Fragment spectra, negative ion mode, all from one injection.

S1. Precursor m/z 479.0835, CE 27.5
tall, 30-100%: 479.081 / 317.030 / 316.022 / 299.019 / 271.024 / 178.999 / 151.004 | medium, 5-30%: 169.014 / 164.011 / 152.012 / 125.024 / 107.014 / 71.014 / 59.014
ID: Precursor loses C6H12O6 to 299.019. Low-mass fragments fit 125.024 C6H5O3-, 71.014 C3H3O2-, 59.014 C2H3O2-.

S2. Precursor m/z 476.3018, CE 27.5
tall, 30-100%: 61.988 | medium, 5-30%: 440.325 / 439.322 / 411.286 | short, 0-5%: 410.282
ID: Best ion formula, uncertain: C27H42NO6-. (p = 0.74).

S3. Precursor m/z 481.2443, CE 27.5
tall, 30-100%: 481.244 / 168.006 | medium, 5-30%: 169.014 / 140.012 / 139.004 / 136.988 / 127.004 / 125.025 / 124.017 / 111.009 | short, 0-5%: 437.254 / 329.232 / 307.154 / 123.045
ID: C25H37O9-; most likely C25H38O9 as [M-H]-. No structure assigned. (p = 0.90).
Annotated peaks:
111.009 C5H3O3-
123.045 C7H7O2-
124.017 C6H4O3-•
125.025 C6H5O3-
127.004 C5H3O4-
140.012 C6H4O4-•
168.006 C7H4O5-•
169.014 C7H5O5-
437.254 C24H37O7- (loss of CO2)
481.244 C25H37O9- (precursor)

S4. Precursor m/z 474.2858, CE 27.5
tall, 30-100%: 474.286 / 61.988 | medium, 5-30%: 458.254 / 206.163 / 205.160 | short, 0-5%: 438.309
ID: Best ion formula, uncertain: C27H40NO6-. (p = 0.73).
Annotated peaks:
205.160 C14H21O-
474.286 C27H40NO6- (precursor)

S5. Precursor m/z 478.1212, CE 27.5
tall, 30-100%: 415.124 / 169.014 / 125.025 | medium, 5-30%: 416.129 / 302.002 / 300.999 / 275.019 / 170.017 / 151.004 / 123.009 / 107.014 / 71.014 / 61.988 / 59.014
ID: Low-mass fragments fit 125.025 C6H5O3-, 71.014 C3H3O2-, 59.014 C2H3O2-.

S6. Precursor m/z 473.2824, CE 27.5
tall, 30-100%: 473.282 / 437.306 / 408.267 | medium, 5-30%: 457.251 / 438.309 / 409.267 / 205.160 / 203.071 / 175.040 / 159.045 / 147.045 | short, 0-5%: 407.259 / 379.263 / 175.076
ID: Best ion formula, uncertain: C29H42ClO3-. (p = 0.59).
Annotated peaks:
147.045 C9H7O2-
159.045 C10H7O2-
175.040 C10H7O3-
175.076 C11H11O2-
203.071 C12H11O3-
205.160 C14H21O-
437.306 C29H41O3- (loss of HCl)
473.282 C29H42ClO3- (precursor)

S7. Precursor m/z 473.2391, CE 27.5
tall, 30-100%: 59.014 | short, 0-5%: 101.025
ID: Best ion formula, uncertain: C23H37O10-. (p = 0.51).
Annotated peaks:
59.014 C2H3O2-

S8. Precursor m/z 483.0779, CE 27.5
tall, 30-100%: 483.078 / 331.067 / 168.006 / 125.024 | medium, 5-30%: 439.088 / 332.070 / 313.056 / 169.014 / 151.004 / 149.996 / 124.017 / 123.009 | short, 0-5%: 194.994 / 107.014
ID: [M-H]- of C20H20O14; probably O=C(OCC1OC(OC(=O)c2cc(O)c(O)c(O)c2)C(O)C(O)C1O)c1cc(O)c(O)c(O)c1 or a near isomer. (p = 0.71).
Annotated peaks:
124.017 C6H4O3-•
125.024 C6H5O3-
168.006 C7H4O5-•
169.014 C7H5O5-
313.056 C13H13O9-
331.067 C13H15O10-
439.088 C19H19O12- (loss of CO2)
483.078 C20H19O14- (precursor)

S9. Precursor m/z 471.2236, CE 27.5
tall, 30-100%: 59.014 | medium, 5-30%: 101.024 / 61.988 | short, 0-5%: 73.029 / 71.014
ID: Low-mass fragments fit 101.024 C4H5O3-, 59.014 C2H3O2-.

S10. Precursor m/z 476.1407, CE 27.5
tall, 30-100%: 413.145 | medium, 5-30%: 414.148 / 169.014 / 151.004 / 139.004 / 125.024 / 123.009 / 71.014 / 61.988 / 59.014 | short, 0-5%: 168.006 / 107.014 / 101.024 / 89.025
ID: Composition C19H26NO13-; not identified further.

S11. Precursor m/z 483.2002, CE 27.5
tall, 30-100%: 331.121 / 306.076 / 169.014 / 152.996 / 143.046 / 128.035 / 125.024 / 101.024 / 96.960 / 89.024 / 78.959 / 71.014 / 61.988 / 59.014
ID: Low-mass fragments fit 143.046 C5H7N2O3-, 128.035 C5H6NO3-, 125.024 C6H5O3-, 101.024 C4H5O3-, 89.024 C3H5O3-, 71.014 C3H3O2-, 59.014 C2H3O2-. Commonly read as 89.024 (lactate), though other structures fit.

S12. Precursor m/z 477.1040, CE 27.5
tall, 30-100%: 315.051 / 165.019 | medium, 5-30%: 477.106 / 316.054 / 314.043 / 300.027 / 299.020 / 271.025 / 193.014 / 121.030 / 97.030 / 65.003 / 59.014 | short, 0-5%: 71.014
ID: Tentatively COc1cc(O)c2c(=O)c(O)c(-c3ccc(OC4OC(CO)C(O)C(O)C4O)c(O)c3)oc2c1 or a related isomer (C22H22O12, [M-H]-). Likely class: Flavonoids. (p = 0.52).
Annotated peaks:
59.014 C2H3O2-
65.003 C4HO-
97.030 C5H5O2-
121.030 C7H5O2-
165.019 C8H5O4-
193.014 C9H5O5-
300.027 C15H8O7-•
315.051 C16H11O7-
477.106 C22H21O12- (precursor)

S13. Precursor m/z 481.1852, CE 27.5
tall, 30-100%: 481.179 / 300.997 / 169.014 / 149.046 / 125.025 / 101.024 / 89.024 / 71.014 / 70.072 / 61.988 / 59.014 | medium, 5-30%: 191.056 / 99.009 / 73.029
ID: Low-mass fragments fit 149.046 C5H9O5-, 125.025 C6H5O3-, 101.024 C4H5O3-, 99.009 C4H3O3-, 89.024 C3H5O3-, 73.029 C3H5O2-, 71.014 C3H3O2-, 59.014 C2H3O2-. Commonly read as 89.024 (lactate), though other structures fit.

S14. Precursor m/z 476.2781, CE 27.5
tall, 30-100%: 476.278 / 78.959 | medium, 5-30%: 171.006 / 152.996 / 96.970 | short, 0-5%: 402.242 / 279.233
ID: [M-H]- of C23H44NO7P; probably GP-NAE 18:2, CCCCCC=CCC=CCCCCCCCC(=O)NCCOP(=O)(O)OCC(O)CO or a near isomer. Likely class: Glycerophospholipids. (p = 0.78).
Annotated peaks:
78.959 O3P-
96.970 H2O4P-
152.996 C3H6O5P-
171.006 C3H8O6P-
476.278 C23H43NO7P- (precursor)
Candidates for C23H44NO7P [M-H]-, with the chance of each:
GP-NAE 18:2, CCCCCC=CCC=CCCCCCCCC(=O)NCCOP(=O)(O)OCC(O)CO (0.78)
something else (0.22)

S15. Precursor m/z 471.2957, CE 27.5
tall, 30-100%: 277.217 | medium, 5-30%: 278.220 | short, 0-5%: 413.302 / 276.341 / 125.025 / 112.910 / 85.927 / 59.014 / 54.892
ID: C25H43O8-; most likely C25H44O8 as [M-H]-. No structure assigned. (p = 0.71).
Annotated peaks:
59.014 C2H3O2-
277.217 C18H29O2-

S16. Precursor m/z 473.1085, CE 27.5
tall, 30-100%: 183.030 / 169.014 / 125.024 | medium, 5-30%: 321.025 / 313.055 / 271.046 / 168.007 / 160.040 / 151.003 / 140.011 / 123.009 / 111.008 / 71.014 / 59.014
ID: Best ion formula, uncertain: C23H21O11-. (p = 0.79).
Annotated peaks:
59.014 C2H3O2-
71.014 C3H3O2-
111.008 C5H3O3-
125.024 C6H5O3-
140.011 C6H4O4-•
168.007 C7H4O5-•
169.014 C7H5O5-
183.030 C8H7O5-
271.046 C11H11O8-
321.025 C14H9O9-

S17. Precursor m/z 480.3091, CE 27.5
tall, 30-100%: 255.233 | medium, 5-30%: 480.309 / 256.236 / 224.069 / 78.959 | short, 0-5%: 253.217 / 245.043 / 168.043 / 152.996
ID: C23H47NO7P-; most likely C23H48NO7P as [M-H]-. No structure assigned. Likely class: Glycerophospholipids. (p = 0.99).
Annotated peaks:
78.959 O3P-
152.996 C3H6O5P-
224.069 C7H15NO5P-
255.233 C16H31O2-
480.309 C23H47NO7P- (precursor)
Candidates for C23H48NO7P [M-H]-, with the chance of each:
CCCCCCCCCCCCCCCC(=O)OCC(O)COP(=O)(O)OCCN(C)C (0.30)
something else (0.70)

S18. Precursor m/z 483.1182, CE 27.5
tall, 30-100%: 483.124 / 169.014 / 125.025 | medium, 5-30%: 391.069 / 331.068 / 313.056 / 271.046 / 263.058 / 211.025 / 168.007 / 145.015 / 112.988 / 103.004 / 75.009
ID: Low-mass fragments fit 145.015 C5H5O5-, 125.025 C6H5O3-, 103.004 C3H3O4-, 75.009 C2H3O3-.

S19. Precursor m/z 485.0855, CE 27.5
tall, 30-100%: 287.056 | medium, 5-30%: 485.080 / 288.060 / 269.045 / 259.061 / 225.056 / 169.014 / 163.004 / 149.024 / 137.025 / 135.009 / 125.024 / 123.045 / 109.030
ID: C21H22ClO11-; most likely C21H22O11 as [M+Cl]-. No structure assigned. (p = 0.71).
Annotated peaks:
109.030 C6H5O2-
123.045 C7H7O2-
125.024 C6H5O3-
137.025 C7H5O3-
149.024 C8H5O3-
169.014 C7H5O5-
225.056 C14H9O3-
259.061 C14H11O5-
269.045 C15H9O5-
287.056 C15H11O6-

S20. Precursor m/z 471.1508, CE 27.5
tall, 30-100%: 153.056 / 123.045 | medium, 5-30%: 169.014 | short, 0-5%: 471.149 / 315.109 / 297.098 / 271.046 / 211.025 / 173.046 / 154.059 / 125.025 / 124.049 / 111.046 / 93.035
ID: Reads as metal adduct ion. (p = 0.51).

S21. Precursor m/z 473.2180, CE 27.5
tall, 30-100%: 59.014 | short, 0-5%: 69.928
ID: Best ion formula, uncertain: C26H33O8-. (p = 0.89).
Annotated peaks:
59.014 C2H3O2-
Candidates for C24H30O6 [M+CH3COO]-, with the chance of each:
CC(=O)OCC(=O)C1(O)C(C)CC2C3CCC4=CC(=O)C=CC4(C)C3C(=O)CC21C (0.14)
something else (0.86)

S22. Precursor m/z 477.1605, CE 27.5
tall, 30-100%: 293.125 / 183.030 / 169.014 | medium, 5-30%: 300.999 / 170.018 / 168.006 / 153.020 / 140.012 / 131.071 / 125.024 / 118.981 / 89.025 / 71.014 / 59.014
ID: Low-mass fragments fit 131.071 C6H11O3-, 125.024 C6H5O3-, 89.025 C3H5O3-, 71.014 C3H3O2-, 59.014 C2H3O2-.

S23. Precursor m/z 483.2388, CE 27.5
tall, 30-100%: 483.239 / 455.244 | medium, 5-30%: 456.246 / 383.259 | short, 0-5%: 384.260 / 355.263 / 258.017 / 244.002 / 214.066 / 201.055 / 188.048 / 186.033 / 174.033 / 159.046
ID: Best ion formula, uncertain: C28H35O7-. (p = 0.79).
Annotated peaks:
383.259 C25H35O3- (loss of C3O4)
455.244 C27H35O6- (loss of CO)
483.239 C28H35O7- (precursor)

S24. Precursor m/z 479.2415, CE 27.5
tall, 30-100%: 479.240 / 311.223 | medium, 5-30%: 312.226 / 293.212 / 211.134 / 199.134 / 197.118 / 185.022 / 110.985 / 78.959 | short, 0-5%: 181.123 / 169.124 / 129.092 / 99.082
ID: C22H40O9P-; most likely C22H41O9P as [M-H]-. No structure assigned. (p = 0.72).
Annotated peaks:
78.959 O3P-
110.985 CH4O4P-
129.092 C7H13O2-
169.124 C10H17O2-
185.022 C4H10O6P-
197.118 C11H17O3-
199.134 C11H19O3-
211.134 C12H19O3-
293.212 C18H29O3-
311.223 C18H31O4-
479.240 C22H40O9P- (precursor)
Candidates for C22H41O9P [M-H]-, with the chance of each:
CCCCCC1OC1CC1OC1CCCCCCCC(=O)OCC(O)COP(=O)(O)OC (in silico) (0.15)
something else (0.85)

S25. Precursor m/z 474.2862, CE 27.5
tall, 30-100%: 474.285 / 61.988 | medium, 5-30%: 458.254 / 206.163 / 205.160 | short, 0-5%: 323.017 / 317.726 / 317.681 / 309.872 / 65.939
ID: Best ion formula, uncertain: C27H40NO6-. (p = 0.73).
Annotated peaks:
205.160 C14H21O-
458.254 C26H36NO6- (loss of CH4)
474.285 C27H40NO6- (precursor)

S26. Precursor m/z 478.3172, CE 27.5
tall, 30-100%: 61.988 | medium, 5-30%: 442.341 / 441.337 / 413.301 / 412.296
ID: Best ion formula, uncertain: C27H44NO6-. (p = 0.74).

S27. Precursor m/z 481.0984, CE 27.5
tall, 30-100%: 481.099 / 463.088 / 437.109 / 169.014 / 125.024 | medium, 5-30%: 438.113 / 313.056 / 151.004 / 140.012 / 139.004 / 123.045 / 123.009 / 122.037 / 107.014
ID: Tentatively O=C(O)Cc1cc(OC2OC(COC(=O)c3cc(O)c(O)c(O)c3)C(O)C(O)C2O)ccc1O or a related isomer (C21H22O13, [M-H]-). (p = 0.51).
Annotated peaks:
122.037 C7H6O2-•
123.045 C7H7O2-
125.024 C6H5O3-
169.014 C7H5O5-
313.056 C13H13O9-
437.109 C20H21O11- (loss of CO2)
463.088 C21H19O12- (loss of H2O)
481.099 C21H21O13- (precursor)
Candidates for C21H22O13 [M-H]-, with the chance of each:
O=C(O)Cc1cc(OC2OC(COC(=O)c3cc(O)c(O)c(O)c3)C(O)C(O)C2O)ccc1O (0.13)
something else (0.87)

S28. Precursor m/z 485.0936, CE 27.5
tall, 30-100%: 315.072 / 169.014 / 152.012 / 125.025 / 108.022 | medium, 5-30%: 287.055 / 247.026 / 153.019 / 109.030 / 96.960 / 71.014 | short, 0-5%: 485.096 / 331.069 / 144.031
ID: Low-mass fragments fit 125.025 C6H5O3-, 109.030 C6H5O2-, 71.014 C3H3O2-.

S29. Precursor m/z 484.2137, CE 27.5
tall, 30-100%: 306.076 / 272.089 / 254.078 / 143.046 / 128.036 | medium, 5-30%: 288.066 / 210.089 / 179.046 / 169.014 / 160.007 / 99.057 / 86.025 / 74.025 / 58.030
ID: C22H34N3O7S-; most likely C22H35N3O7S as [M-H]-. No structure assigned. Likely class: Carboxylic acids and derivatives. (p = 0.75).
Annotated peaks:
58.030 C2H4NO-
74.025 C2H4NO2-
86.025 C3H4NO2-
99.057 C4H7N2O-
128.036 C5H6NO3-
143.046 C5H7N2O3-
160.007 C5H6NO3S-
169.014 C7H5O5-
179.046 C8H7N2O3-
210.089 C9H12N3O3-
254.078 C10H12N3O5-
272.089 C10H14N3O6-
288.066 C10H14N3O5S-
306.076 C10H16N3O6S-

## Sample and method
Study organism: Toxicodendron succedaneum
MS platform: Q Exactive
Project: Reference metabolome of Toxicodendron succedaneum, several tissues, redundant spectra removed
